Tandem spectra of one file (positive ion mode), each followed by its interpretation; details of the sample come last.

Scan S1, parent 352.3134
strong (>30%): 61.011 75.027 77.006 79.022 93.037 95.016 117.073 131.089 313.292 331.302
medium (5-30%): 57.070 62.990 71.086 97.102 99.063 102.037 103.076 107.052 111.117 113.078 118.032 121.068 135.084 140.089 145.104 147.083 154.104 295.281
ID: Small ions: 111.117 C8H15+, 103.076 C5H11O2+, 97.102 C7H13+, 71.086 C5H11+, 57.070 C4H9+. No formula scored well. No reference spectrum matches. Observed at 15.6 min.

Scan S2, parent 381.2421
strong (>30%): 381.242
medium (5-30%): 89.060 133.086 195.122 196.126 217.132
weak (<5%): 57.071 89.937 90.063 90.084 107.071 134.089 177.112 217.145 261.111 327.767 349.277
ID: Small ions: 107.071 C4H11O3+, 89.060 C4H9O2+, 57.071 C4H9+. Possible markers: 89.060 (polyethylene glycol unit). No formula scored well. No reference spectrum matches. Observed at 15.8 min.

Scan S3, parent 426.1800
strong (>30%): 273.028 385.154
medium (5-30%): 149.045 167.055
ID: Tentative formulas, best first: C17H34NO7P2+ (score 0.10, explains 100%); C17H32NO9S+ (score 0.09, explains 100%). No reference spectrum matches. Observed at 16.0 min.

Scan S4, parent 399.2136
strong (>30%): 287.089 [C14H16NaO5+ (C8H16 lost)] 399.214 [C22H32NaO5+ (precursor)]
medium (5-30%): 149.045 [C5H9O5+] 167.055 355.314
weak (<5%): 57.070 [C4H9+] 71.086 [C5H11+] 78.038 85.102 [C6H13+] 97.043 110.878 139.073 [C6H12NaO2+] 151.025 184.059 190.070 190.928 220.928 232.121 296.292 348.759 349.258 357.764 358.263 367.271 369.771
ID: Ion formula probably C22H32NaO5+. Observed at 16.2 min.

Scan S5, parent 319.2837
strong (>30%): 89.060 151.097 [C6H15O4+ (C12H24 lost)]
medium (5-30%): 85.085 133.086 164.872 180.141 184.165 218.018 301.144
ID: Likely Triethylene Glycol Monododecyl Ether, CCCCCCCCCCCCOCCOCCOCCO or a close isomer (C18H38O4, [M+H]+). Likely class: Organooxygen compounds. Observed at 15.8 min.
Possible structures for C18H38O4 [M+H]+ (probability): Triethylene Glycol Monododecyl Ether, CCCCCCCCCCCCOCCOCCOCCO (0.76) | other (0.24)

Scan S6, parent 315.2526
strong (>30%): 57.071 [C4H9+] 139.112 [C9H15O+ (C9H20O3 lost)] 203.128 [C10H19O4+ (C8H16 lost)]
medium (5-30%): 69.071 [C5H9+] 71.086 [C5H11+] 85.102 [C6H13+] 93.070 [C7H9+] 95.086 [C7H11+] 116.972 121.065 [C8H9O+ (C10H26O3 lost)] 121.101 [C9H13+ (C9H22O4 lost)] 139.988 165.091 [C10H13O2+ (C8H22O2 lost)] 172.993 185.118 [C10H17O3+ (C8H18O lost)] 217.027 254.965 268.980
weak (<5%): 52.028 86.072 151.169 167.120 204.785 290.918
ID: Likely formula C18H34O4 ([M+H]+, ion C18H35O4+). Observed at 15.7 min.
Possible structures for C18H34O4 [M+H]+ (probability): Dibutyl sebacate, CCCCOC(=O)CCCCCCCCC(=O)OCCCC (0.19) | 10-octoxy-10-oxodecanoic acid, CCCCCCCCOC(=O)CCCCCCCCC(=O)O (0.04) | other (0.77)

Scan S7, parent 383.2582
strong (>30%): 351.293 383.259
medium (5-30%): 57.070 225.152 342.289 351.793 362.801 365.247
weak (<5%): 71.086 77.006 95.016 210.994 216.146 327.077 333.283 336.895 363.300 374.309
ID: Small ions: 71.086 C5H11+, 57.070 C4H9+. No formula scored well. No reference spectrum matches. Observed at 15.8 min.

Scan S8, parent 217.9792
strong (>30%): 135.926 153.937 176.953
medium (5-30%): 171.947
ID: Likely inorganic or metal-containing ion. Observed at 16.2 min.

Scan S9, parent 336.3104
strong (>30%): 89.060 151.096 [C6H15O4+ (C12H27N lost)]
medium (5-30%): 75.027 93.037 117.073 133.086 217.747
weak (<5%): 93.070 [C7H9+] 162.068 165.971 295.188 313.291
ID: Likely Triethylene Glycol Monododecyl Ether, CCCCCCCCCCCCOCCOCCOCCO or a close isomer (C18H38O4, [M+NH4]+). Likely class: Organooxygen compounds. Observed at 15.7 min.
Possible structures for C18H38O4 [M+NH4]+ (probability): Triethylene Glycol Monododecyl Ether, CCCCCCCCCCCCOCCOCCOCCO (0.74) | 2-[2-(2-dodecan-2-yloxyethoxy)ethoxy]ethanol, CCCCCCCCCCC(C)OCCOCCOCCO (0.05) | 2-[2-(2-dodecan-3-yloxyethoxy)ethoxy]ethanol, CCCCCCCCCC(CC)OCCOCCOCCO (0.04) | other (0.17)

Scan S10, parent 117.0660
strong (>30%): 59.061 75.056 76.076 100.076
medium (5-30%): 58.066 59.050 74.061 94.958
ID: Likely formula C4H8N2O2 ([M+H]+, ion C4H9N2O2+). Observed at 16.2 min.

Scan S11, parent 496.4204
strong (>30%): 89.060 133.086 283.175 [C12H27O7+] 496.420 [C26H58NO7+ (precursor)]
medium (5-30%): 90.063 134.089 177.112 184.073 455.312
weak (<5%): 104.107 327.199 327.698
ID: Likely formula C26H54O7 ([M+NH4]+, ion C26H58NO7+). Observed at 15.9 min.
Possible structures for C26H54O7 [M+NH4]+ (probability): 3,6,9,12,15,18-Hexaoxadotriacontan-1-ol, CCCCCCCCCCCCCCOCCOCCOCCOCCOCCOCCO (0.30) | CCCCCCCCCCCCC(C)OCCOCCOCCOCCOCCOCCO (in silico) (0.07) | other (0.63)

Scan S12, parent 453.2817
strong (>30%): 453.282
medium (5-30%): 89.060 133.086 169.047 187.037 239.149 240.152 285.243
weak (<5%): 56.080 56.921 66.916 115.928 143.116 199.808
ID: Small ions: 133.086 C6H13O3+, 89.060 C4H9O2+. Possible markers: 133.086 (polyethylene glycol unit), 89.060 (polyethylene glycol unit). Tentative formulas, best first: C23H42NaO7+ (score 0.47, explains 71%). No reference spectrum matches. Observed at 15.9 min.

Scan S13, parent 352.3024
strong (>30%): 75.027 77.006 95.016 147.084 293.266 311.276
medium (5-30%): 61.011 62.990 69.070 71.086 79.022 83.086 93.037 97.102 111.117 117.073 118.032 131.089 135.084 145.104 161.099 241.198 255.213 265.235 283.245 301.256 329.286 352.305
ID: Small ions: 111.117 C8H15+, 97.102 C7H13+, 83.086 C6H11+, 71.086 C5H11+, 69.070 C5H9+. No formula scored well. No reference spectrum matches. Observed at 15.5 min.

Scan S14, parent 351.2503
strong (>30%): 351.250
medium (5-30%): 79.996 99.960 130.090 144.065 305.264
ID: Composition C19H36NaO4+; not identified further. Another ion of the same compound would help confirm this. Observed at 16.2 min.

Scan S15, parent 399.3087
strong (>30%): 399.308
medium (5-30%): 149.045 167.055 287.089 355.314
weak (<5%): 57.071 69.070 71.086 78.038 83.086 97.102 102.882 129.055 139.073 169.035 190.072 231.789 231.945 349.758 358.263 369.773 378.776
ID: Small ions: 97.102 C7H13+, 83.086 C6H11+, 71.086 C5H11+, 69.070 C5H9+, 57.071 C4H9+. No formula scored well. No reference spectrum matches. Observed at 16.2 min.

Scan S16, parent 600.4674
strong (>30%): 89.060 [C4H9O2+] 133.086 [C6H13O3+] 415.254 [C18H39O10+ (C12H27N lost)]
medium (5-30%): 87.045 [C4H7O2+] 177.112 [C8H17O4+] 371.227
weak (<5%): 221.138 600.466 [C30H66NO10+ (precursor)]
ID: Likely Polidocanol, CCCCCCCCCCCCOCCOCCOCCOCCOCCOCCOCCOCCOCCO or a close isomer (C30H62O10, [M+NH4]+). Likely class: Organooxygen compounds. Observed at 15.9 min.
Possible structures for C30H62O10 [M+NH4]+ (probability): Polidocanol, CCCCCCCCCCCCOCCOCCOCCOCCOCCOCCOCCOCCOCCO (0.84) | other (0.16)

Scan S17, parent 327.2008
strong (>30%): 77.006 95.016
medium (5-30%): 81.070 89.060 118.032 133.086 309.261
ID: Composition C14H31O8+; not identified further. Much of the strong signal is not assigned to this ion. Observed at 15.9 min.

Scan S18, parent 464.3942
strong (>30%): 89.060 171.138 [C10H19O2+] 239.149 [C10H23O6+]
medium (5-30%): 57.071 [C4H9+] 133.086 177.112
weak (<5%): 75.982 88.113 [C5H14N+] 195.123 [C8H19O5+] 202.050 298.033 307.107 422.212
ID: Ion formula probably C25H54NO6+. Observed at 16.5 min.

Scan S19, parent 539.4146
strong (>30%): 89.060 [C4H9O2+] 133.086 [C6H13O3+]
medium (5-30%): 130.086 177.112 [C8H17O4+] 215.797 215.809 371.227 498.431
weak (<5%): 120.108 255.865 518.942
ID: Likely Octaethylene glycol monododecyl ether, CCCCCCCCCCCCOCCOCCOCCOCCOCCOCCOCCOCCO or a close isomer (C28H58O9, [M+H]+). Likely class: Organooxygen compounds. Observed at 15.9 min.
Possible structures for C28H58O9 [M+H]+ (probability): Octaethylene glycol monododecyl ether, CCCCCCCCCCCCOCCOCCOCCOCCOCCOCCOCCOCCO (0.77) | other (0.23)

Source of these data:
Instrument: Q Exactive
Method: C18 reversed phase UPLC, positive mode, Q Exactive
Run type: blank
Title: Massive Cotton pos gutcontent faeces
